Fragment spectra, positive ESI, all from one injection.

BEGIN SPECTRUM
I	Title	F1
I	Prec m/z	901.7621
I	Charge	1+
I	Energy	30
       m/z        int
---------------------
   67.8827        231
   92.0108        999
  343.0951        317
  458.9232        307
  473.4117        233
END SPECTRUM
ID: Tentative composition C55H106KO6+. It comes off at 1678 s.

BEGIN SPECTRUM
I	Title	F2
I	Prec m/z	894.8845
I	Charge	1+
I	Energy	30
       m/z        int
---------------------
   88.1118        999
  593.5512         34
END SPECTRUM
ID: Tentative composition C57H116NO5+. This spectrum alone may not be enough to confirm it. It comes off at 1683 s.

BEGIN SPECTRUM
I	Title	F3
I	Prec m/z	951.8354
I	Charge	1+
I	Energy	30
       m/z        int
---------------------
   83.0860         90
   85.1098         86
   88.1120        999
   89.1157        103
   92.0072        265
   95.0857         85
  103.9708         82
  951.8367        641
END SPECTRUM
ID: Ion formula C60H112NaO6+; adduct and structure open. Another ion of the same compound would help confirm this. Much of the strong signal is not assigned to this ion. It comes off at 1685 s.

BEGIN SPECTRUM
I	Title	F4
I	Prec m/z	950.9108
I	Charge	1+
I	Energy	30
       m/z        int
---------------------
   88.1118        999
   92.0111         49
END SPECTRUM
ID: Tentative composition C60H120NO6+. This scan alone may not settle the call. It comes off at 1681 s.

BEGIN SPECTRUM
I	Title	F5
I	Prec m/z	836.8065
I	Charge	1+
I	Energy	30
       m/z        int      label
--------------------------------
   67.0541        323    C5H7+
   69.0698        290    C5H9+
   71.0854        845   C5H11+
   81.0696        488    C6H9+
   83.0854        575   C6H11+
   85.1010        560   C6H13+
   95.0854        684   C7H11+
   97.1009        331   C7H13+
  109.1013        331   C8H13+
  123.1167        294   C9H15+
  240.2673        385 C16H34N+
  551.4996        349
  563.5027        461
  579.5341        999 C37H71O4+
END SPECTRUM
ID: Tentative composition C53H106NO5+. It comes off at 1686 s.

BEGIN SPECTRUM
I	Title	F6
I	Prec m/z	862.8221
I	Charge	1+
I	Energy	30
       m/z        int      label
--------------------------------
   67.0542        379    C5H7+
   69.0698        582    C5H9+
   71.0855        497   C5H11+
   81.0698        758    C6H9+
   83.0853        580   C6H11+
   85.1008        430   C6H13+
   95.0853        843   C7H11+
   97.1010        464   C7H13+
  109.1008        482   C8H13+
  123.1165        294   C9H15+
  135.1163        313  C10H15+
  240.2687        256 C16H34N+
  577.5172        606 C37H69O4+
  605.5471        999 C39H73O4+
END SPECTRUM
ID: Tentative composition C55H108NO5+. It comes off at 1684 s.

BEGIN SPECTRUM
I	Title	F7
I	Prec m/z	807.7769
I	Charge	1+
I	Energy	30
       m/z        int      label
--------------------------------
   57.0335        358   C3H5O+
   57.0699        999    C4H9+
   71.0855        880   C5H11+
   83.0855        108   C6H11+
   85.1010        714   C6H13+
   92.0067         83
   92.0121         76
   95.0856         88   C7H11+
   97.1010         84   C7H13+
   99.1170         74   C7H15+
  283.2620        309 C18H35O2+
  284.2669        161
  551.5416        205
  565.5171         93 C36H69O4+
END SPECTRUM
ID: Tentative composition C52H103O5+. It comes off at 1683 s.

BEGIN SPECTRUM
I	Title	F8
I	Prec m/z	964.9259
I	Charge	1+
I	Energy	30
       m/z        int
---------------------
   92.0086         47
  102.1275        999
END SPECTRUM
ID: Tentative composition C61H122NO6+. It comes off at 1680 s.

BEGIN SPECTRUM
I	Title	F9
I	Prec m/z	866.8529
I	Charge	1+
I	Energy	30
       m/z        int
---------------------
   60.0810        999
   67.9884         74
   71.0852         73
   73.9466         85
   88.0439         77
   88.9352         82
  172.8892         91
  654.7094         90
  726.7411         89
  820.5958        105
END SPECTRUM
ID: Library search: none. Formula: undetermined. Fragments with one fitting formula: 71.0852 C5H11+, 60.0810 C3H10N+. It comes off at 1685 s.

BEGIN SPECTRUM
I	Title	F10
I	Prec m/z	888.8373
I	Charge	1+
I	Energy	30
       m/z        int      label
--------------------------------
   67.0544        466    C5H7+
   69.0698        407    C5H9+
   71.0855        487   C5H11+
   81.0699        696    C6H9+
   83.0855        386   C6H11+
   92.0109        728
   95.0853        999   C7H11+
   97.1011        429   C7H13+
  109.1011        589   C8H13+
  135.1168        463  C10H15+
  603.5287        370
  605.5457        666
  631.5595        623
  732.1218        268
END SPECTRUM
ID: Tentative composition C57H110NO5+. It comes off at 1677 s.

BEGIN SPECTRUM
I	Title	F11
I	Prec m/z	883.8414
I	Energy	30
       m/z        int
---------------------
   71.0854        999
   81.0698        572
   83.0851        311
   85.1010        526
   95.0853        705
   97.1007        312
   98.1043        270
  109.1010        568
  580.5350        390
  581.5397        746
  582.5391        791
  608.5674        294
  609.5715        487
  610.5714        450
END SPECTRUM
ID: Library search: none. Formula: undetermined. Fragments with one fitting formula: 109.1010 C8H13+, 97.1007 C7H13+, 95.0853 C7H11+, 85.1010 C6H13+, 83.0851 C6H11+, 81.0698 C6H9+, 71.0854 C5H11+. It comes off at 1679 s.

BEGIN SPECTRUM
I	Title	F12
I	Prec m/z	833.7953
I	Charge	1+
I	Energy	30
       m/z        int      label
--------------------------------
   69.0697        305    C5H9+
   71.0854        999   C5H11+
   81.0696        115    C6H9+
   83.0854        205   C6H11+
   85.1009        653   C6H13+
   92.0070        172
   92.0116        137
   95.0854        149   C7H11+
   97.1010        119   C7H13+
   99.1170        120   C7H15+
  111.1166        122   C8H15+
  465.2820        117
  484.8180        119
  696.3837        130
END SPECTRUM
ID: Tentative composition C54H105O5+. It comes off at 1681 s.

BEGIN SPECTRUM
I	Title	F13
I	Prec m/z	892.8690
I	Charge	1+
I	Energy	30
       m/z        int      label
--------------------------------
   88.1118        999
  102.1272        482
  222.1779        349
  371.2510        429
  569.5841        425 C37H77O3+
  593.5424        409
  698.0724        507
  751.7045        511
END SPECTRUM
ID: Tentative composition C57H114NO5+. It comes off at 1675 s.

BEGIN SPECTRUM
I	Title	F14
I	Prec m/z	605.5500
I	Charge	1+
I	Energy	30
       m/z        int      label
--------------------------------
   57.0701        999    C4H9+
   67.0541        241    C5H7+
   69.0696        558    C5H9+
   71.0854        807   C5H11+
   81.0698        625    C6H9+
   83.0855        419   C6H11+
   85.1010        390   C6H13+
   92.0074        600
   95.0853        652   C7H11+
   97.1011        276   C7H13+
  109.1010        314   C8H13+
  111.1167        286   C8H15+
  121.1011        273   C9H13+
  605.5523        382 precursor
END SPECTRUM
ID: Tentative composition C39H73O4+. Class: Glycerolipids. It comes off at 1676 s.

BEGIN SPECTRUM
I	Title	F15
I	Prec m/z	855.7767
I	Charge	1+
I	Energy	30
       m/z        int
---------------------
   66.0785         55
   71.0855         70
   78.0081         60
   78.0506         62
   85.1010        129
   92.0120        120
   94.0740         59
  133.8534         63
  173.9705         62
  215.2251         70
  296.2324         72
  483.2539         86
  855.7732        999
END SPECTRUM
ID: Tentative composition C54H104NaO5+. Another ion of the same compound would help confirm this. It comes off at 1679 s.

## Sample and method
Organism or sample type: Mus musculus
Acquired on: Thermo Q Exactive Orbitrap
Preparation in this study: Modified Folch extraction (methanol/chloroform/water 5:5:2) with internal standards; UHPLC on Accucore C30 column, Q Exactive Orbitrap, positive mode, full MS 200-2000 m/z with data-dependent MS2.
Dose: 100 uM
Material: differentiated adipocytes (cultured cells)
Time: 96 h
Treatment: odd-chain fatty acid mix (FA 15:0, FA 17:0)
Strain: 3T3-L1
Genotype: wild type
Study: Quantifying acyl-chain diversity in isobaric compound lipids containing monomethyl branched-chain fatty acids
